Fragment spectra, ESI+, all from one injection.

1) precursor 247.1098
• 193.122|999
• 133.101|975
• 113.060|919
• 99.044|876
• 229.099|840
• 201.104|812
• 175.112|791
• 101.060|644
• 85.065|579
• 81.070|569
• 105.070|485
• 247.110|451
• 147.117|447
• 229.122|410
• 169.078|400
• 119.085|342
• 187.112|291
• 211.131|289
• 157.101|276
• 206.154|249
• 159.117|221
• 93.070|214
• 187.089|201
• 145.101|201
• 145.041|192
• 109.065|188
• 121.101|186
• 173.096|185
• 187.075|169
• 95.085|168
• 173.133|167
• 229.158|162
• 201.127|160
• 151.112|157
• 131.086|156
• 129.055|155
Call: Losses from the precursor: H2O to 229.099, CH2O2 to 201.104, C2H4O2 to 187.089. Low-mass fragments fit 133.101 C10H13+, 119.085 C9H11+, 113.060 C6H9O2+, 105.070 C8H9+, 101.060 C5H9O2+, 99.044 C5H7O2+, 85.065 C5H9O+, 81.070 C6H9+. Tentative formulas, best first: C12H20ClO3+, score 0.28. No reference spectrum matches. It comes off at 510 s.

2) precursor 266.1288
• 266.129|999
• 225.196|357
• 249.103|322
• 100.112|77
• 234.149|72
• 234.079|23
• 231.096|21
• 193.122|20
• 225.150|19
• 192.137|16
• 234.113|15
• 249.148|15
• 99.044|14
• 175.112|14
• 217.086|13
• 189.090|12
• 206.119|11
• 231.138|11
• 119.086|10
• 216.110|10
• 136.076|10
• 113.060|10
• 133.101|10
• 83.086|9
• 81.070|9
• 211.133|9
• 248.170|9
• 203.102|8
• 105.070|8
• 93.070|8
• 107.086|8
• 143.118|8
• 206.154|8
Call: Losses from the precursor: NH3 to 249.103. Best ion formula, uncertain: C16H16N3O+. It comes off at 510 s.

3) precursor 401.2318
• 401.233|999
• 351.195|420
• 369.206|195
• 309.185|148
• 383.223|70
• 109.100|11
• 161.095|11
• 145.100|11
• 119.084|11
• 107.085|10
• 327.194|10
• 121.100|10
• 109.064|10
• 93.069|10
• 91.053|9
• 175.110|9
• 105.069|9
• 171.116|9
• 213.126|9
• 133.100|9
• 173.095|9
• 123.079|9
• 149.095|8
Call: Losses from the precursor: CH4O to 369.206. Assigned ions: 369.206 C23H29O4+, 351.195 C23H27O3+, 309.185 C21H25O2+. Ion C24H33O5+, likely [M+H]+ of C24H32O5; structure open. Likely class: Steroids and steroid derivatives. It comes off at 513 s.
Ranked candidates for C24H32O5 [M+H]+: 0.23 COC(=O)C1C=C2CC(O)CCC2(C)C2=CCC3(C)C(CCC34CCC(=O)O4)C21; 0.04 COC(=O)CCC1(O)CCC2C3C4CC4C4=CC(=O)CCC4(C)C34OC4CC21C; 0.73 other

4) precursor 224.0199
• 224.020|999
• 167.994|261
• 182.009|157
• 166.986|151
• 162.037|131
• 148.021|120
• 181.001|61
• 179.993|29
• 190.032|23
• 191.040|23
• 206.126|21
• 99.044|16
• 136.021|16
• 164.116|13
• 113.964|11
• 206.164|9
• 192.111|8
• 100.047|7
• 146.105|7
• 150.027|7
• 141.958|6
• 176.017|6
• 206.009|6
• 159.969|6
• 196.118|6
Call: Losses from the precursor: C2H2O to 182.009. [M+H]+ of C10H9NOS2, probably 1-(1,3-benzothiazol-2-ylsulfanyl)propan-2-one, CC(=O)CSc1nc2ccccc2s1. It comes off at 516 s.
Ranked candidates for C10H9NOS2 [M+H]+: 0.76 1-(1,3-benzothiazol-2-ylsulfanyl)propan-2-one, CC(=O)CSc1nc2ccccc2s1; 0.24 other

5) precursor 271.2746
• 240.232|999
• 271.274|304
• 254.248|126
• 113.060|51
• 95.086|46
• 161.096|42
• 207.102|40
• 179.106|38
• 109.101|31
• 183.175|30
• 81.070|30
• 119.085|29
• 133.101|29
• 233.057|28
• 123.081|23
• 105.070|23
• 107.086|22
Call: Losses from the precursor: NH3 to 254.248, CH5N to 240.232. Assigned ions: 254.248 C16H32NO+, 240.232 C15H30NO+, 95.086 C7H11+. Tentatively N-[3-(methylamino)propyl]dodecanamide, CCCCCCCCCCCC(=O)NCCCNC or a related isomer (C16H34N2O, [M+H]+). It comes off at 518 s.
Ranked candidates for C16H34N2O [M+H]+: 0.63 N-[3-(methylamino)propyl]dodecanamide, CCCCCCCCCCCC(=O)NCCCNC; 0.37 other

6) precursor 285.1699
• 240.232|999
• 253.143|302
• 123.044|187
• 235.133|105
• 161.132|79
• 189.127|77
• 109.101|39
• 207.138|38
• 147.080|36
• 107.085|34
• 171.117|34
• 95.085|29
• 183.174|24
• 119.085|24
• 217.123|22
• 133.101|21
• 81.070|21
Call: Losses from the precursor: CH4O to 253.143. Ion C15H25O5+, likely [M+H]+ of C15H24O5; structure open. It comes off at 523 s.

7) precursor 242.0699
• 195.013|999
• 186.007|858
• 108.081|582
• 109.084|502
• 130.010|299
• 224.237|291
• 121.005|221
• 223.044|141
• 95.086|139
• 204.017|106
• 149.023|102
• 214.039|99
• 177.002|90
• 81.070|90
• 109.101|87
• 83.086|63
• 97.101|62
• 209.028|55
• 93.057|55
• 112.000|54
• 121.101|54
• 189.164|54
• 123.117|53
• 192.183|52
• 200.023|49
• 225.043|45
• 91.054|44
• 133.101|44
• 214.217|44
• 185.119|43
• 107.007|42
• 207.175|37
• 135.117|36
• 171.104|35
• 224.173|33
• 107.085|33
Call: Losses from the precursor: C4H8 to 186.007. Low-mass fragments fit 109.101 C8H13+, 108.081 C7H10N+, 97.101 C7H13+, 95.086 C7H11+, 83.086 C6H11+, 81.070 C6H9+. Formula: undetermined. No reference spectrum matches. It comes off at 537 s.

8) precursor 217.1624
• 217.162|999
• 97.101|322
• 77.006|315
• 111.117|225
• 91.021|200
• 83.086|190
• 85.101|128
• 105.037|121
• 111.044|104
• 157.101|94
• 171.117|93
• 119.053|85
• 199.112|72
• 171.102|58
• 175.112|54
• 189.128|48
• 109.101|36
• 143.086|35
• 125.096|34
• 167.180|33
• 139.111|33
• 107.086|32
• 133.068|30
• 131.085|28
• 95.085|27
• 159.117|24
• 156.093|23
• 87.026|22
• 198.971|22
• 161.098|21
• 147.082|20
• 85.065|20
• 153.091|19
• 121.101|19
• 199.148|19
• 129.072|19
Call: Ion C12H25OS+, likely [M+H]+ of C12H24OS; structure open. A better scan would help confirm this. It comes off at 540 s.

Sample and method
Source given for the study: environmental samples
Instrument: Q Exactive
Preparation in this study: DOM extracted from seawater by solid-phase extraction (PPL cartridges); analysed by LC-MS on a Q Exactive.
Method: Q Exactive LC-MS
Setting: coral reef
Material: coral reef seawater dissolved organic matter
Extract: solid-phase extraction (PPL)
Study: DOM - Curacao Coral Reef
Keywords: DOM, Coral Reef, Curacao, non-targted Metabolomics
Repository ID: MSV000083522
